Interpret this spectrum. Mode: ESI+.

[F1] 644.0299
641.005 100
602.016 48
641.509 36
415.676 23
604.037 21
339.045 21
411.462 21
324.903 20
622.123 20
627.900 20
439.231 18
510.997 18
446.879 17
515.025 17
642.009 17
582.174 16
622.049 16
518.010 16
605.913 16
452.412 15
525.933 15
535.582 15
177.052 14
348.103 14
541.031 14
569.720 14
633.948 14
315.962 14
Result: Losses from the precursor: C2H2O to 602.016. tR 2.2 min.

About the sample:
Organism: Homo sapiens
MS platform: impact
Study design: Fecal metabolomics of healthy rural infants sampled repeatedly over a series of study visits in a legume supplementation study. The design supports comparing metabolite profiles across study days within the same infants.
This injection: time: day 18; extract: ethanol-water (9:1); material: feces; clinical group: healthy; method: C18 reverse phase, ESI positive, Maxis Impact HD
Project: Malawi Legume Study
